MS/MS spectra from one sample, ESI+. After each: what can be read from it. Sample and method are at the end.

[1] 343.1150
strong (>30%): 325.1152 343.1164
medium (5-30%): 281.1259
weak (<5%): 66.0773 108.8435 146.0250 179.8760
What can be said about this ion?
Best ion formula, uncertain: C17H20NaO6+. This ion alone may not settle the call. Observed at 3.3 min.

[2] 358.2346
strong (>30%): 358.2335 [precursor]
medium (5-30%): 168.1381 [C10H18NO+] 186.1488 [C10H20NO2+] 340.0639 340.2222
weak (<5%): 53.9319 86.0601 [C4H8NO+] 87.0441 [C4H7O2+] 146.0926 [C5H12N3O2+] 151.9466 205.9366 211.1440 [C11H19N2O2+]
Which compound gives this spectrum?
Best ion formula, uncertain: C17H32N3O5+. This scan alone may not settle the call. Observed at 3.4 min.

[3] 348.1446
strong (>30%): 277.0862 [C18H13O3+] 295.0966 [C18H15O4+] 330.2634
medium (5-30%): 60.0448 83.0860 [C6H11+] 99.0801 [C6H11O+] 107.0489 [C7H7O+] 131.0859 [C10H11+] 135.8405 238.2154 249.0902 [C17H13O2+] 253.0861 [C16H13O3+] 256.2279 267.1023 [C17H15O3+] 276.2330 283.1074 294.2437 296.0992 311.1023 312.2537 313.1059 329.1143 330.1204
Which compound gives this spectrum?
Ion C18H22NO6+, likely [M+NH4]+ of C18H18O6; structure open. Observed at 3.2 min.
Structure candidates for C18H18O6 [M+NH4]+, most likely first: O=C(O)CCc1ccc(O)c(-c2cc(CCC(=O)O)ccc2O)c1 (12%); something else (88%)

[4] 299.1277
strong (>30%): 147.0441 [C9H7O2+] 263.1068 [C18H15O2+] 281.1172 [C18H17O3+] 299.1277 [precursor]
medium (5-30%): 107.0492 [C7H7O+] 119.0492 [C8H7O+] 121.0649 [C8H9O+] 133.0647 [C9H9O+] 207.0803 [C15H11O+] 225.0910 [C15H13O2+] 235.1120 [C17H15O+] 237.0907 [C16H13O2+] 239.1073 [C16H15O2+] 245.0967 [C18H13O+] 248.0837 [C17H12O2+•] 253.0864 [C16H13O3+] 253.1227 [C17H17O2+] 271.0963 [C16H15O4+] 282.1201
weak (<5%): 131.0490 148.0471 159.0805 [C11H11O+] 264.1111
Best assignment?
[M+H]+ of C18H18O4, probably Enterolactone, O=C1OCC(Cc2cccc(O)c2)C1Cc1cccc(O)c1. Observed at 3.4 min.
Structure candidates for C18H18O4 [M+H]+, most likely first: Enterolactone, O=C1OCC(Cc2cccc(O)c2)C1Cc1cccc(O)c1 (74%); something else (26%)

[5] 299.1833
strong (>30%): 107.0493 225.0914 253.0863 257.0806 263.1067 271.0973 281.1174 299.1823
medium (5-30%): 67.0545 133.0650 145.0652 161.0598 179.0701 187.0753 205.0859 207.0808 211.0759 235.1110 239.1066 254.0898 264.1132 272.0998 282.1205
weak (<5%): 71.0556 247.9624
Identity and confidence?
Low-mass fragments fit 67.0545 C5H7+. No formula scored well. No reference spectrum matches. Observed at 3.2 min.

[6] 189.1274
strong (>30%): 119.0856 [C9H11+] 145.1011 [C11H13+] 147.1168 [C11H15+] 162.0550 171.1170 [C13H15+] 189.1274 [precursor]
medium (5-30%): 55.0547 [C4H7+] 56.9150 76.8846 83.0492 [C5H7O+] 93.0709 [C7H9+] 105.0700 [C8H9+] 131.0857 [C10H11+] 133.0648 [C9H9O+] 133.1010 [C10H13+] 143.0859 [C11H11+] 145.0646 [C10H9O+] 147.0805 [C10H11O+] 148.0759 156.0929 [C12H12+•] 161.0962 [C11H13O+] 161.1328 [C12H17+]
weak (<5%): 55.0327
Identity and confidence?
The ion is C13H17O+. Observed at 3.1 min.

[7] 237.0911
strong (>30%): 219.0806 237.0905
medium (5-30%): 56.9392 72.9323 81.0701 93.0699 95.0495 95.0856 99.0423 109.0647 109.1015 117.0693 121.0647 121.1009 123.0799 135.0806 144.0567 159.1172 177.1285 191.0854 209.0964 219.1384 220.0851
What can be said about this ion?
Ion C16H13O2+, likely [M+H]+ of C16H12O2; structure open. Observed at 3.2 min.

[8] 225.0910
strong (>30%): 183.0802 [C13H11O+] 225.0916 [precursor]
medium (5-30%): 55.0546 [C4H7+] 64.9183 67.0544 [C5H7+] 70.0067 93.0695 [C7H9+] 95.0492 [C6H7O+] 121.1005 131.0496 [C9H7O+] 190.1400 197.7738 207.1369
Best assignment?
Best ion formula, uncertain: C15H13O2+. May be an in-source fragment. Observed at 3.3 min.

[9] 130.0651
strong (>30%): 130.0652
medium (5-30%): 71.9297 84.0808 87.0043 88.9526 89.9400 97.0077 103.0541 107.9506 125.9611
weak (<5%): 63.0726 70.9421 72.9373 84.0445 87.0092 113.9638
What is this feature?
Best ion formula, uncertain: C9H8N+. Observed at 3.1 min.

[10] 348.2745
strong (>30%): 348.2746 [precursor]
medium (5-30%): 95.0857 [C7H11+] 238.2168 [C15H28NO+] 256.2276 [C15H30NO2+] 276.2327 [C18H30NO+] 277.0860 294.2431 [C18H32NO2+] 295.0971 312.2532 [C18H34NO3+] 330.2634 [C18H36NO4+]
weak (<5%): 50.9236 51.9580 60.0449 [C2H6NO+] 67.0544 [C5H7+] 82.0244 94.0652 [C6H8N+] 107.0855 [C8H11+] 113.0957 [C7H13O+] 127.9498 220.2062 [C15H26N+] 246.1708 [C12H24NO4+] 253.0859 330.1149 331.1872
Annotation?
Ion C18H38NO5+, likely [M+H]+ of C18H37NO5; structure open. Observed at 3.2 min.
Structure candidates for C18H37NO5 [M+H]+, most likely first: OCCCCCCCCCCCCC(O)C1NC(CO)C(O)C1O (18%); Broussonetine M, OCCCC(O)CCCCCCCCCC1NC(CO)C(O)C1O (13%); OCCCCC(O)CCCCCCCCC1NC(CO)C(O)C1O (8%); something else (61%)

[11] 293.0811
strong (>30%): 247.0753 [C17H11O2+] 265.0854 [C17H13O3+] 275.0700 [C18H11O3+] 293.0809 [precursor]
medium (5-30%): 90.9303 94.0808 95.0856 101.8992 113.9419 131.8338 203.2481 219.0804 [C16H11O+] 237.0923 248.0811 276.0764
weak (<5%): 81.0702
What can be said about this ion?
Ion C18H13O4+, likely [M+H]+ of C18H12O4; structure open. Observed at 3.1 min.
Structure candidates for C18H12O4 [M+H]+, most likely first: Polyporic acid, O=C1C(O)=C(c2ccccc2)C(=O)C(O)=C1c1ccccc1 (46%); Tanshinol A, Cc1coc2c1C(=O)C(=O)c1c-2ccc2c(CO)cccc12 (16%); 2,3-dihydroxy-2,3-dihydrochrysene-1,4-dione, O=C1c2ccc3c(ccc4ccccc43)c2C(=O)C(O)C1O (5%); something else (33%)

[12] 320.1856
strong (>30%): 302.1751 [C18H24NO3+] 320.1860 [precursor]
medium (5-30%): 211.0756 239.0698 274.1800 [C17H24NO2+] 303.1782
Which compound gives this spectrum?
Ion C18H26NO4+, likely [M+H]+ of C18H25NO4; structure open. Observed at 3.3 min.

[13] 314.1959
strong (>30%): 314.1968 [precursor]
medium (5-30%): 70.0655 [C4H8N+] 123.0442 [C7H7O2+] 228.2024 250.1805 [C15H24NO2+] 254.1745 [C14H24NO3+] 296.1840
Best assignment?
The ion is C16H28NO5+. This scan alone may not settle the call. Observed at 3.1 min.

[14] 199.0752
strong (>30%): 181.0646 [C13H9O+] 199.0753 [precursor]
medium (5-30%): 124.1118 143.0859 [C11H11+] 153.0700 [C12H9+] 157.0653 [C11H9O+] 170.1176 171.0802 [C12H11O+]
weak (<5%): 55.0185 [C3H3O+] 74.0965 76.9475 79.0545 [C6H7+] 176.9807
What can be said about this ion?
Ion C13H11O2+, likely [M+H]+ of C13H10O2; structure open. Observed at 3.1 min.

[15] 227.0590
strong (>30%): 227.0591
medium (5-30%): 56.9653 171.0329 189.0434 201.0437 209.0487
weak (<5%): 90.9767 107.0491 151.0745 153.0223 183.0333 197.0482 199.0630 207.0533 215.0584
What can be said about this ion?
Reads as metal adduct ion. Observed at 3.2 min.

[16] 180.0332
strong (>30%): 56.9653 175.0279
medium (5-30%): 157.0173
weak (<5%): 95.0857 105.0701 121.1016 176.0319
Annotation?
Likely calcium adduct ion: CaC7H10NO2+. Observed at 3.2 min.

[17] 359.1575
strong (>30%): 204.0635 [C9H11NNaO3+] 359.1582 [precursor]
medium (5-30%): 126.0918 [C7H12NO+] 137.0579 [C6H10NaO2+] 206.0418 [C8H9NNaO4+]
weak (<5%): 112.9952 260.7440
Annotation?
Best ion formula, uncertain: C17H24N2NaO5+. This scan alone may not settle the call. Observed at 3.2 min.

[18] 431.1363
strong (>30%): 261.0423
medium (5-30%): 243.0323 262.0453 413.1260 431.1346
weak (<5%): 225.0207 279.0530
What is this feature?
Neutral losses: H2O to 413.1260. Tentative formulas, best first: C18H24N4NaO5S+ 0.11. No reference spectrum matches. Observed at 3.2 min.

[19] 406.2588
strong (>30%): 288.1943 406.2603 [precursor]
medium (5-30%): 55.0550 [C4H7+] 273.0617 289.7372 306.2062 [C18H28NO3+]
weak (<5%): 65.9908 107.9077
Which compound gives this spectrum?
Best ion formula, uncertain: C23H36NO5+. This scan alone may not settle the call. Observed at 3.4 min.

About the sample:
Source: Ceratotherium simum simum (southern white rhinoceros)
Instrument: Q Exactive
Run details: sex: female; method: C18 reverse phase, positive ESI, Q Exactive; latitude and longitude as deposited: 32.88 N, 117.23 W; setting: zoo; material: feces; health: healthy; extract: methanol-water (1:1)
Data set: SD Zoo - Rhino fecal samples 2019
